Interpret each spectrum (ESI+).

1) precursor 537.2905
over 50%: 136.0764 [C8H10NO+] / 215.1378. 15 to 50%: 86.1003 / 120.0827 / 231.0981 [C9H15N2O5+] / 295.1615 [C10H23N4O6+]. up to 15%: 229.1549 [C11H21N2O3+] / 243.1379 / 186.1252 [C8H16N3O2+] / 220.1049 / 240.1096 [C8H18NO7+] / 185.1633 / 137.0773 / 132.1036 / 157.1072 / 275.1879 / 201.1267 [C12H15N3+•] / 254.1582.
Which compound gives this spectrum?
Ion formula probably C26H41N4O8+. Observed at 221 s.

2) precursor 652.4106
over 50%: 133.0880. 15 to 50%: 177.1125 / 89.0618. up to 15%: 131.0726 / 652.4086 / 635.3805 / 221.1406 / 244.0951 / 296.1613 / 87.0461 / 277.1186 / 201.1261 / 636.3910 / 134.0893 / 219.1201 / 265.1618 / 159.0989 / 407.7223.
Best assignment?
The ion is C28H62NO15+. This scan alone may not settle the call. Observed at 212 s.

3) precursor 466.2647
over 50%: 86.0989 / 298.1401 [C13H20N3O5+] / 129.1026 [C6H13N2O+]. 15 to 50%: 143.1210 / 171.1147 [C8H15N2O2+] / 169.0949 / 426.2375 [C19H32N5O6+ (C3H4 lost)] / 120.0826 / 446.2563 / 295.1683 [C15H23N2O4+] / 157.1333 / 272.1606 [C12H22N3O4+] / 246.1825 [C11H24N3O3+] / 102.0586 / 185.1275 / 187.1081 [C8H15N2O3+] / 132.1019 [C6H14NO2+] / 141.1026 [C7H13N2O+].
Which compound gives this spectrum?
Ion formula probably C22H36N5O6+. This scan alone may not settle the call. Observed at 218 s.

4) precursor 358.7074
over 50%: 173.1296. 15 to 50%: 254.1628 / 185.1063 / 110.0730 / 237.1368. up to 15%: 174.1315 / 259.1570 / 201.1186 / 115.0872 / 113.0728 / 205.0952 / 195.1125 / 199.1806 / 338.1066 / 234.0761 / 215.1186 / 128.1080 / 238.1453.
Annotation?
Small ions: 128.1080 C7H14NO+, 115.0872 C5H11N2O+. Observed at 216 s.

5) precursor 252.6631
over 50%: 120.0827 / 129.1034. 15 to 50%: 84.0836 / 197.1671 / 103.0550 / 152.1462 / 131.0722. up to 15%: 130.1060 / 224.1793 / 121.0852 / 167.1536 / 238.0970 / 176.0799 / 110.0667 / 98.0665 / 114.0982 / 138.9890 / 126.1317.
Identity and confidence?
No annotation. Observed at 210 s.

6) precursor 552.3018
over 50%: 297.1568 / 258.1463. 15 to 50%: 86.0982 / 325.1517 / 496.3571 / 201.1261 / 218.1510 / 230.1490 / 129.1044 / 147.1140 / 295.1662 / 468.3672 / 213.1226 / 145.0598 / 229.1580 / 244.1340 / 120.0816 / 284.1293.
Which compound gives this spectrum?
Small ions: 120.0816 C8H10N+. Commonly read as 120.0816 (phenylalanine immonium), though other structures fit. Observed at 214 s.

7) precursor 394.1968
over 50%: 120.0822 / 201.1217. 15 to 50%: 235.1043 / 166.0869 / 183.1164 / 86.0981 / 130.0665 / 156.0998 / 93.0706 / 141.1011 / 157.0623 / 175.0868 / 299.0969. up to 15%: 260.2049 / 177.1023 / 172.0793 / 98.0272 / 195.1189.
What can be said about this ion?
C19H28N3O6+; most likely C19H27N3O6 as [M+H]+. No structure assigned. Observed at 218 s.

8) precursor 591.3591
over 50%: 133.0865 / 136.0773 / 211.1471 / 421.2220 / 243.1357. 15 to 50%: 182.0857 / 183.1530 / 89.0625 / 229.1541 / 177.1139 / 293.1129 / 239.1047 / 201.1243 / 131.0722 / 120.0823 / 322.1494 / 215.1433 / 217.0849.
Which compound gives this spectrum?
Small ions: 136.0773 C8H10NO+, 120.0823 C8H10N+. Commonly read as 136.0773 (tyrosine immonium), 120.0823 (phenylalanine immonium), though other structures fit. Observed at 207 s.

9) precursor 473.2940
over 50%: 215.1395 [C10H19N2O3+]. 15 to 50%: 243.1347 [C11H19N2O4+] / 120.0808 [C8H10N+] / 86.0991 / 468.3599 / 229.1186 [C10H17N2O4+] / 155.0813 / 355.2844 / 326.1807 / 183.1513 / 129.1045 / 383.2729 / 245.1841. up to 15%: 384.2731 [C16H38N3O7+ (C6H3N lost)] / 116.0708 [C5H10NO2+] / 201.1241 [C9H17N2O3+] / 231.1142 [C13H15N2O2+] / 213.1593.
Annotation?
Ion formula probably C22H41N4O7+. This scan alone may not settle the call. Observed at 218 s.

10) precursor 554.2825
over 50%: 173.1289 [C8H17N2O2+]. 15 to 50%: 201.1240 [C9H17N2O3+] / 267.1321 [C8H19N4O6+] / 161.0953 [C9H11N3+•] / 116.0731 / 318.1446 / 166.0896 / 270.1457 [C12H20N3O4+] / 171.0748 / 120.0827 / 86.1006 / 189.0867 / 202.1238 [C13H16NO+]. up to 15%: 174.1320 / 136.0788 / 271.1452 [C16H19N2O2+] / 143.0857 [C11H11+] / 143.1201.
Annotation?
C25H40N5O9+; most likely C25H39N5O9 as [M+H]+. No structure assigned. Observed at 204 s.

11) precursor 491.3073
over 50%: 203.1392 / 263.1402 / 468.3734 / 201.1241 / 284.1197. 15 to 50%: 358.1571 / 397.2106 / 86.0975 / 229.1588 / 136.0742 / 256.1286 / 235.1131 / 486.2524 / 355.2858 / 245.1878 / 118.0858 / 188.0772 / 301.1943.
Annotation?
Small ions: 86.0975 C5H12N+. Commonly read as 86.0975 (leucine or isoleucine immonium), though other structures fit. Observed at 222 s.

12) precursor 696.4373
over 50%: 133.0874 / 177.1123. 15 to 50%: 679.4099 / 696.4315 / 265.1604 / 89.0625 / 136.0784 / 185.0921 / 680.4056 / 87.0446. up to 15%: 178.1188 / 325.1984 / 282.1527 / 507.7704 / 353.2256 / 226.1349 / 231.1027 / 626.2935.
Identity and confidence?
Likely HO-PEG15-OH, OCCOCCOCCOCCOCCOCCOCCOCCOCCOCCOCCOCCOCCOCCOCCO (C30H62O16, [M+NH4]+). Observed at 214 s.

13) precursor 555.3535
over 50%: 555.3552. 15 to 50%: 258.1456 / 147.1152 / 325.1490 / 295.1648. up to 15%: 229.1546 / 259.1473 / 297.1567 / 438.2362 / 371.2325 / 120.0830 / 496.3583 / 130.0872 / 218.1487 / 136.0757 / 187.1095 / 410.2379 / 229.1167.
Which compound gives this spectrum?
Small ions: 130.0872 C6H12NO2+. Observed at 213 s.

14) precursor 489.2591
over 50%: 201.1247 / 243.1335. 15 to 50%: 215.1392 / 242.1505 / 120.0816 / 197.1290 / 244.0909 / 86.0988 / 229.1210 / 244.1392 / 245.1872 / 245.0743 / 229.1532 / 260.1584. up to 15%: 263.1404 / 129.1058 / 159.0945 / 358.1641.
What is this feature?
Small ions: 120.0816 C8H10N+. Commonly read as 120.0816 (phenylalanine immonium), though other structures fit. Observed at 204 s.

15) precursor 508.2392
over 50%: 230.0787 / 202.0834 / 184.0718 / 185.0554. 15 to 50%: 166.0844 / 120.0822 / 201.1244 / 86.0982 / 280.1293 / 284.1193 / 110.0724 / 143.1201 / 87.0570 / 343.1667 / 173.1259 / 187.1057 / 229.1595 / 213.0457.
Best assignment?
Small ions: 120.0822 C8H10N+. Commonly read as 120.0822 (phenylalanine immonium), though other structures fit. Observed at 214 s.

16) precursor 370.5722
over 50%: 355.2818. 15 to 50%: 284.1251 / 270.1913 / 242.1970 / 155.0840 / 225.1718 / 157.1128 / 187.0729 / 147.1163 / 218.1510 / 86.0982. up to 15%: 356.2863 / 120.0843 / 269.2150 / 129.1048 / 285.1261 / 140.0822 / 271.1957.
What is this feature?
Small ions: 140.0822 C6H10N3O+. Observed at 214 s.

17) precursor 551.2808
over 50%: 201.1240 [C9H17N2O3+]. 15 to 50%: 306.1454 [C15H20N3O4+] / 120.0820 [C8H10N+] / 229.1181 / 115.0885 / 166.0895 / 113.0719 [C5H9N2O+]. up to 15%: 228.1371 / 289.1185 / 110.0729 / 215.1436 [C15H19O+] / 307.1537 [C13H19N6O3+] / 245.1821 / 129.1033 [C6H13N2O+] / 297.1907 / 243.1137 [C14H15N2O2+] / 136.0767 [C8H10NO+] / 143.1158.
What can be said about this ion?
C25H39N6O8+; most likely C25H38N6O8 as [M+H]+. No structure assigned. Observed at 220 s.

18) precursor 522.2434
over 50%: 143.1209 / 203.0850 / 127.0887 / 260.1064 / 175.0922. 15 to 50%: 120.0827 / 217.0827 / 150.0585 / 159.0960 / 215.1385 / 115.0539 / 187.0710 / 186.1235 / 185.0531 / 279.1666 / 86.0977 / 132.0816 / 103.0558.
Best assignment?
Small ions: 132.0816 C9H10N+, 115.0539 C9H7+, 86.0977 C5H12N+. Commonly read as 86.0977 (leucine or isoleucine immonium), though other structures fit. Observed at 212 s.

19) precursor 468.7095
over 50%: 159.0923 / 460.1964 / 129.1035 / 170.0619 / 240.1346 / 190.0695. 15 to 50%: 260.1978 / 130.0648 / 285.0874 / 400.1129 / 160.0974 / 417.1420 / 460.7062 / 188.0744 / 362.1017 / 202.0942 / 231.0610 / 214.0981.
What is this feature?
Small ions: 159.0923 C10H11N2+, 129.1035 C6H13N2O+. Commonly read as 159.0923 (tryptophan immonium), though other structures fit. Observed at 210 s.

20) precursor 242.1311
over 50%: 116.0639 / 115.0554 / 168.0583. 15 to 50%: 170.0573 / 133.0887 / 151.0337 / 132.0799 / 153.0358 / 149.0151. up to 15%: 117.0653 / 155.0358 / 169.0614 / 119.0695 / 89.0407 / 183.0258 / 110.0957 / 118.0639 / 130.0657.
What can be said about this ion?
Small ions: 130.0657 C9H8N+, 115.0554 C9H7+. Observed at 209 s.

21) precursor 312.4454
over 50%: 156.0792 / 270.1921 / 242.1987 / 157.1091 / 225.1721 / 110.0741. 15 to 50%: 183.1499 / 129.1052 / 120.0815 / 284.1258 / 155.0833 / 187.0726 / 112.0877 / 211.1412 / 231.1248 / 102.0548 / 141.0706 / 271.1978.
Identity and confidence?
Small ions: 102.0548 C4H8NO2+. Observed at 204 s.

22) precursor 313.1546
over 50%: 120.0819 [C8H10N+]. 15 to 50%: 103.0570. up to 15%: 121.0838 / 195.1057 / 104.0630 / 165.1000 / 92.0794 / 198.1095 / 140.0850.
What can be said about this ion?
Tentatively Phe-Phe, NC(Cc1ccccc1)C(=O)NC(Cc1ccccc1)C(=O)O or a related isomer (C18H20N2O3, [M+H]+). This scan alone may not settle the call. Observed at 214 s.
Chance of each structure for C18H20N2O3 [M+H]+: Phe-Phe, NC(Cc1ccccc1)C(=O)NC(Cc1ccccc1)C(=O)O 0.52 | something else 0.48

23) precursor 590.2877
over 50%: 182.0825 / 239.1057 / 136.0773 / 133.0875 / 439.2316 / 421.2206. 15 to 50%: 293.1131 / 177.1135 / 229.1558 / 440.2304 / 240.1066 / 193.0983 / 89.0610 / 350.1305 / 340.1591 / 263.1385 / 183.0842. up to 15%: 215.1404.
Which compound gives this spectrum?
Small ions: 136.0773 C8H10NO+, 133.0875 C6H13O3+, 89.0610 C4H9O2+. Commonly read as 136.0773 (tyrosine immonium), 133.0875 (polyethylene glycol unit), 89.0610 (polyethylene glycol unit), though other structures fit. Observed at 209 s.

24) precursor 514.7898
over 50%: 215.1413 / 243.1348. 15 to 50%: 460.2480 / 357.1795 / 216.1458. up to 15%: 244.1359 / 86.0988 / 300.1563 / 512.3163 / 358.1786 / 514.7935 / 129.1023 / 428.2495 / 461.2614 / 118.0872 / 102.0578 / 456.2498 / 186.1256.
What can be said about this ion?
Small ions: 118.0872 C5H12NO2+. Observed at 208 s.

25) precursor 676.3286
over 50%: 263.1410 [C14H19N2O3+]. 15 to 50%: 159.0928 [C10H11N2+] / 136.0754 / 120.0833 / 261.0916 [C18H13O2+] / 102.0585 / 229.1567 [C11H21N2O3+] / 157.1364 / 141.0686 / 215.1445 [C15H19O+] / 318.1305 / 243.1326 [C6H19N4O6+] / 213.0889. up to 15%: 329.1189 / 101.0763 / 130.0656 [C9H8N+] / 185.1287 [C9H17N2O2+] / 247.1290.
Best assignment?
C31H46N7O10+; most likely C31H45N7O10 as [M+H]+. No structure assigned. Class: Peptidomimetics. This scan alone may not settle the call. Observed at 221 s.

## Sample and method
Organism: Homo sapiens
Instrument: maXis
Preparation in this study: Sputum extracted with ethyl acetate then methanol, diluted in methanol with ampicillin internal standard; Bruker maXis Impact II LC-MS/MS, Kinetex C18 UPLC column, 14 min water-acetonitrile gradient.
Run details: extract: ethyl acetate and methanol; clinical group: cystic fibrosis; method: Bruker maXis Impact II, C18 reversed-phase LC-MS/MS; material: sputum
Study: Longitudinal CF Sputum Samples
